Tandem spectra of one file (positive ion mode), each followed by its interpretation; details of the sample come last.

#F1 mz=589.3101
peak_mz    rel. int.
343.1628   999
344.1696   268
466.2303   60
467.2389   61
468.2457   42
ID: Ranked ion formulas (unconfirmed): C29H50O10P+ (100% of fragment height). Retention time: 4.5 min.

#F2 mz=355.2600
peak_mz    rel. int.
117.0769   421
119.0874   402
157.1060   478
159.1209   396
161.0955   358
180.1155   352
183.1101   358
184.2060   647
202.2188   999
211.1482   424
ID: Best ion formula, uncertain: C24H35O2+. This scan alone may not settle the call. Much of the strong signal is not assigned to this ion. Retention time: 4.8 min.

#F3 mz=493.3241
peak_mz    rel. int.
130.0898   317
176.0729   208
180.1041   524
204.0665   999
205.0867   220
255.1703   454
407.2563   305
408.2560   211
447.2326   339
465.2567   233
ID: Best ion formula, uncertain: C27H45N2O6+. Estimated probability 0.59. Retention time: 4.8 min.
Fragment ions: 408.2560: C26H34NO3+ (loss of CH11NO3) | 255.1703: C13H23N2O3+ | 205.0867: C12H13O3+ | 204.0665: C11H10NO3+

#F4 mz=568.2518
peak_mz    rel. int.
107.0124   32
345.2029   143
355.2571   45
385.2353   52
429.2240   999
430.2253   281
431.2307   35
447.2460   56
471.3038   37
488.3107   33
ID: Likely formula C26H43NO9S ([M+Na]+, ion C26H43NNaO9S+). This ion alone may not settle the call. Estimated probability 0.77. Retention time: 5.2 min.
Fragment ions: 429.2240: C23H34NaO6+ | 345.2029: C19H30NaO4+

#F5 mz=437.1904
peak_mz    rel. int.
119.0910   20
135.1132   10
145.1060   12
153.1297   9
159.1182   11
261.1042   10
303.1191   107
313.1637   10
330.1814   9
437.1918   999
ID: Best ion formula, uncertain: C24H30NaO6+. Estimated probability 0.68. Retention time: 6.0 min.
Fragment ions: 437.1918: C24H30NaO6+ (precursor) | 303.1191: C15H20NaO5+ | 159.1182: C12H15+
Chance of each structure for C24H30O6 [M+Na]+: Eplerenone, COC(=O)C1CC2=CC(=O)CCC2(C)C23OC2CC2(C)C(CCC24CCC(=O)O4)C13, p=30% | not listed, p=70%

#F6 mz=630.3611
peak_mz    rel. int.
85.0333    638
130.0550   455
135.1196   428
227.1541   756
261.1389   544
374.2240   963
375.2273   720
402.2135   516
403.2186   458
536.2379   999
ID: Unassigned. Retention time: 6.1 min.

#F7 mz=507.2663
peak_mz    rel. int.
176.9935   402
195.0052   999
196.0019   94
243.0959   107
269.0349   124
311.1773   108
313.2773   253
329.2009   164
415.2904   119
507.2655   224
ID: A weak lead: LPG 16:0, C22H45O9P, [M+Na]+. Estimated probability 0.62. Retention time: 6.8 min.
Fragment ions: 507.2655: C22H45NaO9P+ (precursor) | 311.1773: C15H29NaO3P+ | 176.9935: C3H7NaO5P+

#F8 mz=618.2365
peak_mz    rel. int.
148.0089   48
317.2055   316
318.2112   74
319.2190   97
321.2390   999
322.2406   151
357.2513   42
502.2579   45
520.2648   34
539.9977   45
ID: Best ion formula, uncertain: C26H45NNaO10S2+. This ion alone may not settle the call. Estimated probability 0.53. Retention time: 6.9 min.
Fragment ions: 321.2390: C18H34NaO3+

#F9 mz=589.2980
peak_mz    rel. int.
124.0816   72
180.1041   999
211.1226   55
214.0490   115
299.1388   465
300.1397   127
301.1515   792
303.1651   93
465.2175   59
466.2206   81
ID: Likely formula C33H40N4O6 ([M+H]+, ion C33H41N4O6+). Class: Tetrapyrroles and derivatives. Estimated probability 0.93. Retention time: 7.1 min.
Fragment ions: 466.2206: C27H32NO6+ | 303.1651: C12H23N4O5+ | 301.1515: C12H21N4O5+ | 299.1388: C17H19N2O3+ | 211.1226: C14H15N2+
Chance of each structure for C33H40N4O6 [M+H]+: C=CC1=C(C)C(Cc2[nH]c(Cc3[nH]c(CC4NC(=O)C(C)=C4C=C)c(C)c3CCC(=O)O)c(CCC(=O)O)c2C)NC1=O, p=30% | not listed, p=70%

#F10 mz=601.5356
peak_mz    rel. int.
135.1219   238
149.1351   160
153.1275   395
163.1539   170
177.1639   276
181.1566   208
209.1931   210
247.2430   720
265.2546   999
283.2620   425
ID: Best ion formula, uncertain: C36H73O6+. Estimated probability 0.57. Retention time: 7.4 min.
Fragment ions: 283.2620: C18H35O2+ | 265.2546: C18H33O+ | 247.2430: C18H31+ | 177.1639: C13H21+ | 153.1275: C10H17O+

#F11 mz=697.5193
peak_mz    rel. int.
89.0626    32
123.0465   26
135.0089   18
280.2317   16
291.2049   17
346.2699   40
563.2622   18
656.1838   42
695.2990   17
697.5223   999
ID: Best ion formula, uncertain: C37H75N2NaO6P+. This ion alone may not settle the call. Retention time: 7.5 min.

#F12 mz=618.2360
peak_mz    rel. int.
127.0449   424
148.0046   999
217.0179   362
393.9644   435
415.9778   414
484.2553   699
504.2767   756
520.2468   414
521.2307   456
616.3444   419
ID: Best ion formula, uncertain: C26H45NNaO10S2+. This scan alone may not settle the call. Estimated probability 0.71. Retention time: 7.7 min.
Fragment ions: 504.2767: C22H43NNaO10+ | 148.0046: C2H7NNaO3S+

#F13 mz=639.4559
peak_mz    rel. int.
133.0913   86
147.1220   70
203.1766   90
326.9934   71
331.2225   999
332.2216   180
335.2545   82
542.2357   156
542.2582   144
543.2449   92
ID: Best ion formula, uncertain: C38H64NaO6+. Estimated probability 0.59. Retention time: 8.0 min.
Fragment ions: 335.2545: C19H36NaO3+ | 331.2225: C19H32NaO3+

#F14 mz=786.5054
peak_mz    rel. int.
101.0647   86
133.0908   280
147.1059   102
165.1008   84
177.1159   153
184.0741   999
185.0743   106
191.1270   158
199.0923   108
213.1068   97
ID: Best ion formula, uncertain: C43H74NNaO8P+. This ion alone may not settle the call. Estimated probability 0.64. Retention time: 9.0 min.
Fragment ions: 191.1270: C9H19O4+ | 177.1159: C11H15NO+•

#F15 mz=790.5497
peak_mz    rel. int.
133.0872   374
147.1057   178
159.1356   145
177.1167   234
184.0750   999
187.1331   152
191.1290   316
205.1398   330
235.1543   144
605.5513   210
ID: Best ion formula, uncertain: C42H81NO10P+. This scan alone may not settle the call. Estimated probability 0.73. Retention time: 9.1 min.
Fragment ions: 605.5513: C39H73O4+ | 235.1543: C11H23O5+ | 191.1290: C9H19O4+ | 187.1331: C10H19O3+ | 147.1057: C10H13N+•

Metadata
Organism or sample type: Mus musculus
MS platform: maXis 4G
Time: time point 2
Extract: methanol-water (7:3)
Material: feces
Treatment: vehicle
Dataset: Bile acids gavage experiment
